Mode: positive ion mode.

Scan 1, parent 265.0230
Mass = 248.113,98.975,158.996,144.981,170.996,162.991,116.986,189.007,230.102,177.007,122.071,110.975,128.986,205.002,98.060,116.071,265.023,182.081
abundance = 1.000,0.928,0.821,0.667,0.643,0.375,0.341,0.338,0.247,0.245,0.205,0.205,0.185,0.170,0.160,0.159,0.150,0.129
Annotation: Likely calcium adduct ion: CaC7H13O8+. (p = 0.52). RT = 16 s

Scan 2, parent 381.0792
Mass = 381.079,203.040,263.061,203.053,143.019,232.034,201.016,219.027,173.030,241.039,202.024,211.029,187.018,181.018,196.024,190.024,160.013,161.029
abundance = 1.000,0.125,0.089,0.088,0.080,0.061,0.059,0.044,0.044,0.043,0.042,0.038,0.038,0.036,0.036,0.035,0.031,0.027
ann = C15H18NaO10+ precursor,C4H11O9+ loss of C11H7NaO,-,C6H12NaO6+ loss of C9H6O4,C2H7O7+,C10H9NaO5+•,C9H6NaO4+ loss of C6H12O6,C9H8NaO5+ loss of C6H10O5,C3H9O8+,-,C9H7NaO4+•,-,-,-,-,C8H7NaO4+•,C7H5NaO3+•,-
Annotation: Tentative composition C15H18NaO10+. A better scan would help confirm this. (p = 0.86). RT = 15 s

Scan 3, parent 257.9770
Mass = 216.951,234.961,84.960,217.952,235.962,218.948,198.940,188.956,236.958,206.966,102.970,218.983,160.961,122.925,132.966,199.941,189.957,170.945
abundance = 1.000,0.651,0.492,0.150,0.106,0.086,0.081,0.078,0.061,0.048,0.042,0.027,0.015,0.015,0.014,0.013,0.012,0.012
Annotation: Reads as inorganic or metal-containing ion. (p = 0.80). RT = 13 s

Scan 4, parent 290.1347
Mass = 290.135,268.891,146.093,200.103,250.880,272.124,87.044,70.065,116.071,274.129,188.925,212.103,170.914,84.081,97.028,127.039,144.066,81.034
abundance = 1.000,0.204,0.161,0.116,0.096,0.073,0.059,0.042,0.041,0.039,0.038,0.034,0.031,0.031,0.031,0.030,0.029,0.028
ann = C11H20N3O6+ precursor,-,C5H12N3O2+ loss of C6H8O4,C8H14N3O3+ loss of C3H6O3,-,C11H18N3O5+ loss of H2O,C4H7O2+,C4H8N+,C5H10NO2+ loss of C6H10N2O4,-,-,C9H14N3O3+ loss of C2H6O3,-,C5H10N+,C5H5O2+ loss of C6H15N3O4,C6H7O3+ loss of C5H13N3O3,C6H10NO3+ loss of C5H10N2O3,C5H5O+
Annotation: Ion formula C11H20N3O6+; adduct and structure open. (p = 0.93). RT = 18 s

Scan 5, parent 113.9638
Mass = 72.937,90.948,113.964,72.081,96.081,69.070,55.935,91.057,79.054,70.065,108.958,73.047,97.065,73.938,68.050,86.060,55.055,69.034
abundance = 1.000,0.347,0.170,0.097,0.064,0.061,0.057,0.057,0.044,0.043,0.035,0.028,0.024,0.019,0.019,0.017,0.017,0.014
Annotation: Likely iron adduct ion: FeC2H4NO+. (p = 0.97). RT = 8 s

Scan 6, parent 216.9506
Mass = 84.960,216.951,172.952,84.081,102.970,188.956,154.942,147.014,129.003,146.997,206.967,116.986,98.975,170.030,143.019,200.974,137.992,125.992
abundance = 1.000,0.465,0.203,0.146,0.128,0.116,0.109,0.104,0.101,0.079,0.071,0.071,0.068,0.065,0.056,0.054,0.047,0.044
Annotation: Reads as inorganic or metal-containing ion. A better scan would help confirm this. (p = 0.78). RT = 14 s

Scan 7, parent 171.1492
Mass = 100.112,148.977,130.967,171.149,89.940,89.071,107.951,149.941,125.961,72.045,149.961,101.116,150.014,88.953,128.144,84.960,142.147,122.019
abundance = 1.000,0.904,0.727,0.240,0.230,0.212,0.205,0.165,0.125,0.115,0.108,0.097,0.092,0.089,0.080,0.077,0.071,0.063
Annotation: Ion C9H19N2O+, likely [M+H]+ of C9H18N2O; structure open. Some main peaks are unassigned, so the spectrum may be mixed. RT = 9 s

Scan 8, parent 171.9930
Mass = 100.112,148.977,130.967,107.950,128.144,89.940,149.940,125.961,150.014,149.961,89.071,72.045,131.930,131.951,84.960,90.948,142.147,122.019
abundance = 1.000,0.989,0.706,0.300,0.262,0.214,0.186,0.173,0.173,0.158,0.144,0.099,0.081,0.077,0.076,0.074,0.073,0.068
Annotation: Reads as inorganic or metal-containing ion. (p = 0.80). RT = 8 s

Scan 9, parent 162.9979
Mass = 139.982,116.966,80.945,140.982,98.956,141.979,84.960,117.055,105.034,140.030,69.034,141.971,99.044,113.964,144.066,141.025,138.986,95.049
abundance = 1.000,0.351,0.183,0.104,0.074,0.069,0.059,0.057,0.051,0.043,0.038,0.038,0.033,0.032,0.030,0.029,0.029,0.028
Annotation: Reads as inorganic or metal-containing ion. (p = 0.80). RT = 5 s

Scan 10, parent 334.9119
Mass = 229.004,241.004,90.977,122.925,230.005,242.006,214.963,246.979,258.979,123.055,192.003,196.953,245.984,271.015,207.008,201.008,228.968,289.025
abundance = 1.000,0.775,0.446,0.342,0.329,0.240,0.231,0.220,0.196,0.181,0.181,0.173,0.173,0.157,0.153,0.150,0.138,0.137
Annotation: Reads as inorganic or metal-containing ion. A better scan would help confirm this. (p = 0.64). RT = 14 s

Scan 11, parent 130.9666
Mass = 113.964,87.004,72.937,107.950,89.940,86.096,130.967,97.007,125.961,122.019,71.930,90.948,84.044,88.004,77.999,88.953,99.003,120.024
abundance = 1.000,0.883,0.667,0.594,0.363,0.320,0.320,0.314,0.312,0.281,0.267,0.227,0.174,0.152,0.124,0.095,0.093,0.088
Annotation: Likely iron adduct ion: FeC2H5NO2+. (p = 0.97). RT = 4 s

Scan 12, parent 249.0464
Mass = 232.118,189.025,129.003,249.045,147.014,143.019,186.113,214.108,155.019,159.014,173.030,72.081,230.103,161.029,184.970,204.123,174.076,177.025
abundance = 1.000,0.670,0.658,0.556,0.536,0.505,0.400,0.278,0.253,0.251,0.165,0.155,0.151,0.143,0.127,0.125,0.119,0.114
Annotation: Neutral losses: C2H4O2 to 189.025. Formula: undetermined. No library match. RT = 17 s

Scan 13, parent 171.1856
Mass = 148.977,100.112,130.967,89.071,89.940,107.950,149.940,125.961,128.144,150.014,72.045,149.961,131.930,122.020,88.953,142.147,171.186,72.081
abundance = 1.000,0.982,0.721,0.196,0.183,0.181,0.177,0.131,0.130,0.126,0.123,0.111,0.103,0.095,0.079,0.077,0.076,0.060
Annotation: Ion formula C10H23N2+; adduct and structure open. A better scan would help confirm this. Some main peaks are unassigned, so the spectrum may be mixed. RT = 7 s

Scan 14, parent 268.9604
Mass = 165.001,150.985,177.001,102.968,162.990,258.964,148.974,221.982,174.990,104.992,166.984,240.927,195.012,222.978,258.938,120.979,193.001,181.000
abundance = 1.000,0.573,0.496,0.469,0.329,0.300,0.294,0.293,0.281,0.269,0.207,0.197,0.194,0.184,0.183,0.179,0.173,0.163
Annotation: Tentative composition C9H6N2O2PS2+. A better scan would help confirm this. RT = 14 s

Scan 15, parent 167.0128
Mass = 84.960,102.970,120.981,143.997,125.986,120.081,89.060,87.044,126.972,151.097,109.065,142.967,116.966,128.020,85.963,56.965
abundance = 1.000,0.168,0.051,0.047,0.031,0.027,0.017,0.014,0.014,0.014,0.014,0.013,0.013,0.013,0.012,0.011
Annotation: Reads as inorganic or metal-containing ion. (p = 0.80). RT = 5 s

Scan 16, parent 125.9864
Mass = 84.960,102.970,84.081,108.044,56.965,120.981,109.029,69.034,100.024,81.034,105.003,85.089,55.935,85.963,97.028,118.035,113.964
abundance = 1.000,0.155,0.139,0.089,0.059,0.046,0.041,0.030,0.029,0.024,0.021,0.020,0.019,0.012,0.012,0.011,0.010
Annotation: Reads as inorganic or metal-containing ion. (p = 0.80). RT = 18 s

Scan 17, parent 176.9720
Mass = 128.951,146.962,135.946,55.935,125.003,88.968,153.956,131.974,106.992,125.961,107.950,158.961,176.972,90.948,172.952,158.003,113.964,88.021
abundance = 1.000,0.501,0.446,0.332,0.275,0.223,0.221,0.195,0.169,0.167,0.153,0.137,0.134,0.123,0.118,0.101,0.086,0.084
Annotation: Reads as inorganic or metal-containing ion. (p = 0.80). RT = 4 s

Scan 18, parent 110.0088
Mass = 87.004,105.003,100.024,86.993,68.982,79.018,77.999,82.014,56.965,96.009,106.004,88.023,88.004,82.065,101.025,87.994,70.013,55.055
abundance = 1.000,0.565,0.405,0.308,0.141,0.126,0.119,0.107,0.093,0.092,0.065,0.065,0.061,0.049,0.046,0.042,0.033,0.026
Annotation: Likely magnesium adduct ion: MgC3H4NO2+. (p = 0.94). RT = 17 s

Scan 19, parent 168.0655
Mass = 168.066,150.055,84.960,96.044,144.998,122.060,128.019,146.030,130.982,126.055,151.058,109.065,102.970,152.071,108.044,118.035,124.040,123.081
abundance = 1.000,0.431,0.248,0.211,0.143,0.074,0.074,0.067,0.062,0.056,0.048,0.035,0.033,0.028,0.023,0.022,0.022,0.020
ann = C8H10NO3+ precursor,C8H8NO2+ loss of H2O,-,C5H6NO+ loss of C3H4O2,-,C7H8NO+ loss of CH2O2,-,-,-,C6H8NO2+ loss of C2H2O,-,C7H9O+ loss of CHNO2,-,-,C6H6NO+ loss of C2H4O2,-,C6H6NO2+ loss of C2H4O,-
Annotation: Ion C8H10NO3+, likely [M+H]+ of C8H9NO3; structure open. (p = 0.74). RT = 19 s

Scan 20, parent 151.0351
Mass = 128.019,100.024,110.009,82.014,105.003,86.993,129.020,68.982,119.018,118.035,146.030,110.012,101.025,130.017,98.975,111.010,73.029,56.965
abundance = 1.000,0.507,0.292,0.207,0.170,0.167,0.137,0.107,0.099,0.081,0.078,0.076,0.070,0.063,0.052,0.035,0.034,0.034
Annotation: Likely magnesium adduct ion: MgC5H7N2O2+. A better scan would help confirm this. (p = 0.77). RT = 15 s

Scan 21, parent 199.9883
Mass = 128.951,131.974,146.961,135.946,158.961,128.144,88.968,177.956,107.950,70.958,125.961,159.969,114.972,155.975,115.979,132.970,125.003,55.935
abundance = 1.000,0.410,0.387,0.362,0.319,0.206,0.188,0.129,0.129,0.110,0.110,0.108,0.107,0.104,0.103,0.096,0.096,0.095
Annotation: Reads as inorganic or metal-containing ion. (p = 0.80). RT = 5 s

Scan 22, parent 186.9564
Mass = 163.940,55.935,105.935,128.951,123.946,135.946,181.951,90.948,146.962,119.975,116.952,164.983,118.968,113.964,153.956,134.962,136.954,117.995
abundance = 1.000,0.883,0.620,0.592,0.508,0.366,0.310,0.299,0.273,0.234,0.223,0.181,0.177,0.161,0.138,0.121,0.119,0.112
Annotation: Reads as inorganic or metal-containing ion. (p = 0.80). RT = 5 s

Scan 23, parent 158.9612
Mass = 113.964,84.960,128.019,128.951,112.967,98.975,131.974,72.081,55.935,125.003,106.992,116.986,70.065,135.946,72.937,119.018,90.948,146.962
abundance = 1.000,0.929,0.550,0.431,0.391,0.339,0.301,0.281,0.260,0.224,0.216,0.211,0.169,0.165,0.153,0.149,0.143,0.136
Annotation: Reads as inorganic or metal-containing ion. (p = 0.80). RT = 13 s

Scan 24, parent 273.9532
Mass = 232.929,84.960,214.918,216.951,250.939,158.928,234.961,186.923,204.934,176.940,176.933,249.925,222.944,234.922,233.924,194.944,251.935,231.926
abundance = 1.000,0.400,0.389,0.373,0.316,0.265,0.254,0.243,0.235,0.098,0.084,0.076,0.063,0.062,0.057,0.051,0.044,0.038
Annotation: Reads as inorganic or metal-containing ion. (p = 0.80). RT = 13 s

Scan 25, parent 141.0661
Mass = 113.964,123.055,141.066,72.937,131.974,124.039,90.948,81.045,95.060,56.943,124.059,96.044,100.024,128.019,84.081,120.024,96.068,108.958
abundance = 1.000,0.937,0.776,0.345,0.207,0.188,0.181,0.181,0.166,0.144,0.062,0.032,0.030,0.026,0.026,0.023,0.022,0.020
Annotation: Tentative composition C6H9N2O2+. RT = 17 s

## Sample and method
Source: Homo sapiens
Mass spectrometer: Q Exactive
Material: stool
Method: positive mode, Q Exactive
Clinical group: schizophrenia
Study: Schizophrenia and aging study
